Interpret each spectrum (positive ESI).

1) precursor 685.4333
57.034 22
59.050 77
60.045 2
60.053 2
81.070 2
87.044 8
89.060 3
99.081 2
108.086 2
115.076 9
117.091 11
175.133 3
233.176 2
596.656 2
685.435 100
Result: Tentatively Tris(2,4-di-tert-butylphenyl)phosphate, CC(C)(C)c1ccc(OP(=O)(Oc2ccc(C(C)(C)C)cc2C(C)(C)C)Oc2ccc(C(C)(C)C)cc2C(C)(C)C)c(C(C)(C)C)c1 (C42H63O4P, [M+Na]+). Likely class: Organic phosphoric acids and derivatives. Another ion of the same compound would help confirm this. (p = 0.56). It comes off at 284 s.
Assigned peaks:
57.034 C3H5O+
59.050 C3H7O+
685.435 precursor

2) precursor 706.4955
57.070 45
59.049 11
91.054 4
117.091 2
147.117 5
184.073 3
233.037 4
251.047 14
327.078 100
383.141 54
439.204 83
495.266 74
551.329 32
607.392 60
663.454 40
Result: By mass alone: 147.117 C11H15+, 59.049 C3H7O+, 57.070 C4H9+. No confident formula. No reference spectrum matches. It comes off at 285 s.

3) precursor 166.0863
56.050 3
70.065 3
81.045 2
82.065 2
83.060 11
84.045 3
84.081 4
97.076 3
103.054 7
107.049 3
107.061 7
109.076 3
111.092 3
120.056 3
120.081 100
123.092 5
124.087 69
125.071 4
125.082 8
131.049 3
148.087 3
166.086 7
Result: Likely Phenylalanine, NC(Cc1ccccc1)C(=O)O (C9H11NO2, [M+H]+). Likely class: Carboxylic acids and derivatives. (p = 0.88). It comes off at 286 s.
Candidates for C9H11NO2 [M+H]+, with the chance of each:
Phenylalanine, NC(Cc1ccccc1)C(=O)O: 88%
none of these: 12%
Assigned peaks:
103.054 C8H7+
120.081 C8H10N+ phenylalanine immonium
166.086 precursor

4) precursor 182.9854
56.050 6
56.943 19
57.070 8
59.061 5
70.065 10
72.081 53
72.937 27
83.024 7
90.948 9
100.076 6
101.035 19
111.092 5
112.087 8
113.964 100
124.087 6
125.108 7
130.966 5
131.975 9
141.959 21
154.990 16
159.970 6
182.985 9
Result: Probably not a sample metabolite as such: iron adduct ion, FeC5H7N2O2+. (p = 0.89). It comes off at 287 s.

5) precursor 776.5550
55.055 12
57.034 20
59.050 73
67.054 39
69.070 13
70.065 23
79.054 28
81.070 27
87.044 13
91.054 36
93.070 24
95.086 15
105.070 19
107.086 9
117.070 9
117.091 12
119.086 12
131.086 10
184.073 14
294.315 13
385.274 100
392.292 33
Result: Best ion formula, uncertain: C45H79NO7P+. Likely class: Glycerophospholipids. (p = 0.85). It comes off at 287 s.
Assigned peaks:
55.055 C4H7+
57.034 C3H5O+
59.050 C3H7O+
67.054 C5H7+
69.070 C5H9+
70.065 C4H8N+
79.054 C6H7+
81.070 C6H9+
87.044 C4H7O2+
91.054 C7H7+
93.070 C7H9+
95.086 C7H11+
105.070 C8H9+
107.086 C8H11+
117.070 C9H9+
117.091 C6H13O2+
119.086 C9H11+
131.086 C10H11+
184.073 C5H15NO4P+
294.315 C20H40N+
385.274 C25H37O3+
392.292 C20H43NO4P+

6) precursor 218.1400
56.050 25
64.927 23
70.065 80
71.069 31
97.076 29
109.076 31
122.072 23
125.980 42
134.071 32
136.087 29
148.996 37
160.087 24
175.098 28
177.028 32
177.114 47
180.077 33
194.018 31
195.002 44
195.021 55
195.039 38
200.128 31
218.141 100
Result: The ion is C11H16N5+. A better scan would help confirm this. (p = 0.93). It comes off at 288 s.
Assigned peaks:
56.050 C3H6N+
70.065 C4H8N+
97.076 C5H9N2+
109.076 C6H9N2+
122.072 C6H8N3+
134.071 C7H8N3+
136.087 C7H10N3+
160.087 C9H10N3+
175.098 C9H11N4+
218.141 precursor

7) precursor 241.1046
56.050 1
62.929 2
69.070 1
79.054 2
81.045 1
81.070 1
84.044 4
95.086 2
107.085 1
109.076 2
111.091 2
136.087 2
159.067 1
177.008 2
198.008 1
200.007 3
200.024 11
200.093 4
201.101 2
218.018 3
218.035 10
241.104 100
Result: Best ion formula, uncertain: C10H18NaO5+. A better scan would help confirm this. It comes off at 288 s.

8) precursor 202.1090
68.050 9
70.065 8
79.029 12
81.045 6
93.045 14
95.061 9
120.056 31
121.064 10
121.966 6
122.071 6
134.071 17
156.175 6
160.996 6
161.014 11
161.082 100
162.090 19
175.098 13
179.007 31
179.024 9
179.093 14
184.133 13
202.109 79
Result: Best ion formula, uncertain: C10H12N5+. (p = 0.76). It comes off at 289 s.
Assigned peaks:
68.050 C4H6N+
70.065 C4H8N+
79.029 C4H3N2+
81.045 C4H5N2+
93.045 C5H5N2+
95.061 C5H7N2+
120.056 C6H6N3+
122.071 C6H8N3+
134.071 C7H8N3+
161.082 C8H9N4+
162.090 C8H10N4+•
175.098 C9H11N4+
202.109 precursor

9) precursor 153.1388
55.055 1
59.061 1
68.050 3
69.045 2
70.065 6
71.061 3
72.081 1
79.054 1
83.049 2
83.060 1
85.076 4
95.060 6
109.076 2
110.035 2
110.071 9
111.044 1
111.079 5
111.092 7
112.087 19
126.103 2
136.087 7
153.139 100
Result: The ion is C9H17N2+. It comes off at 290 s.

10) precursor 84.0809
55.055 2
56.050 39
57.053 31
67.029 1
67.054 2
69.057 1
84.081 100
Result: Ion C5H10N+, likely [M+H]+ of C5H9N; structure open. (p = 0.75). It comes off at 290 s.
Assigned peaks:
55.055 C4H7+
56.050 C3H6N+
67.054 C5H7+
84.081 precursor

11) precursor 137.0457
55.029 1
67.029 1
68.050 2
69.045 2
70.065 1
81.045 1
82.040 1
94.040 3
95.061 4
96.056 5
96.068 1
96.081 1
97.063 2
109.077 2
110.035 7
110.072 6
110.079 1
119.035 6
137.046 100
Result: Tentatively Hypoxanthine, Oc1ncnc2nc[nH]c12 (C5H4N4O, [M+H]+). It comes off at 291 s.

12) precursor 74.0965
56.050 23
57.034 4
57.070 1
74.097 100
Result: Best ion formula, uncertain: C4H12N+. It comes off at 291 s.

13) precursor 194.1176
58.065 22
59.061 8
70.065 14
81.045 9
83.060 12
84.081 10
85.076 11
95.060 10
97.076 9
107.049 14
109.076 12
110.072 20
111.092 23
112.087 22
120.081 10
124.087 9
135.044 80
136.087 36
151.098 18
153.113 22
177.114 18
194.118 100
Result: Ion C11H16NO2+, likely [M+H]+ of C11H15NO2; structure open. It comes off at 293 s.

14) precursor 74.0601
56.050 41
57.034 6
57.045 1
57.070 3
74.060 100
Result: Tentatively Aminoacetone, CC(=O)CN (C3H7NO, [M+H]+). (p = 0.52). It comes off at 293 s.
Candidates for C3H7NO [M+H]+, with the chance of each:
Aminoacetone, CC(=O)CN: 52%
none of these: 48%
Assigned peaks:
56.050 C3H6N+
57.034 C3H5O+
74.060 precursor

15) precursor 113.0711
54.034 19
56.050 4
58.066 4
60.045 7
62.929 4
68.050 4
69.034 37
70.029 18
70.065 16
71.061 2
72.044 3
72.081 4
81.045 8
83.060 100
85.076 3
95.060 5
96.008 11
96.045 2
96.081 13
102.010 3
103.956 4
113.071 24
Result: Ion C5H9N2O+, likely [M+H]+ of C5H8N2O; structure open. (p = 0.73). It comes off at 294 s.
Candidates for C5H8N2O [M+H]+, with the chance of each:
2H-pyrimidin-1-ylmethanol, OCN1C=CC=NC1: 13%
none of these: 87%
Assigned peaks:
54.034 C3H4N+
56.050 C3H6N+
60.045 C2H6NO+
68.050 C4H6N+
69.034 C4H5O+
70.029 C3H4NO+
70.065 C4H8N+
81.045 C4H5N2+
83.060 C4H7N2+
95.060 C5H7N2+
113.071 precursor

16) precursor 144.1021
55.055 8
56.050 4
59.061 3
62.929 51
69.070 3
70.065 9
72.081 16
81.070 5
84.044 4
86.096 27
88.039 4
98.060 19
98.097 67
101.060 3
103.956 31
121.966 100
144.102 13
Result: The ion is C7H14NO2+. Much of the strong signal is not assigned to this ion. It comes off at 296 s.

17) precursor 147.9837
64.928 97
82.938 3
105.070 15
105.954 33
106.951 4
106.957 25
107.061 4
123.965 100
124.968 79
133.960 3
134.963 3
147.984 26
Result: Reads as inorganic or metal-containing ion. (p = 0.80). It comes off at 296 s.

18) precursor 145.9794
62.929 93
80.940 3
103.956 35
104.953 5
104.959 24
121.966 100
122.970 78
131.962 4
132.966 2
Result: Reads as inorganic or metal-containing ion. (p = 0.80). It comes off at 296 s.

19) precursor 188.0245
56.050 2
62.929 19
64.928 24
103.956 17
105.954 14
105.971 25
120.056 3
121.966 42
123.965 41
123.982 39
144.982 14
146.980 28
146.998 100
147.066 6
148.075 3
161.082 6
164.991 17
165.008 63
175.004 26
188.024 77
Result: Probably not a sample metabolite as such: iron adduct ion, FeC5H12N2O2+. A better scan would help confirm this. (p = 0.79). It comes off at 298 s.

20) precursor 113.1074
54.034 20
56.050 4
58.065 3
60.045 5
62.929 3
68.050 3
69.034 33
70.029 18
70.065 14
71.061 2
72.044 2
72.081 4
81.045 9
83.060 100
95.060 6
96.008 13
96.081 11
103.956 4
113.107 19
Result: Ion C6H13N2+, likely [M+H]+ of C6H12N2; structure open. (p = 0.88). It comes off at 298 s.
Assigned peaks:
54.034 C3H4N+
56.050 C3H6N+
70.065 C4H8N+
83.060 C4H7N2+
96.081 C6H10N+
113.107 precursor

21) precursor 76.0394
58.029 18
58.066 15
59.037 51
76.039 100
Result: Ion C2H6NO2+, likely [M+H]+ of C2H5NO2; structure open. (p = 0.99). It comes off at 298 s.
Candidates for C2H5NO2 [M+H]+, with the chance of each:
aci-nitroethane, CC=[N+]([O-])O: 22%
Acetohydroxamic acid, CC(=O)NO: 11%
N-hydroxy-N-methylformamide, CN(O)C=O: 4%
N-methoxymethanimine oxide, C=[N+]([O-])OC: 3%
none of these: 60%
Assigned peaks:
58.029 C2H4NO+
76.039 precursor

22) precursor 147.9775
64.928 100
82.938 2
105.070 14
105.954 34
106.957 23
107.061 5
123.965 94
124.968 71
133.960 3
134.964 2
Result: Reads as inorganic or metal-containing ion. (p = 0.80). It comes off at 299 s.

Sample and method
Organism or sample type: Mus musculus
MS platform: Q Exactive
Sample metadata: method: reverse phase C8, positive ESI, Q Exactive Plus, ddMS2; treatment: uninfected control; time: 12 days post infection; material: large intestine tissue; health: healthy; setting: 5 cm from anus
Data set: Mice GIMap Large-Intestine Positive
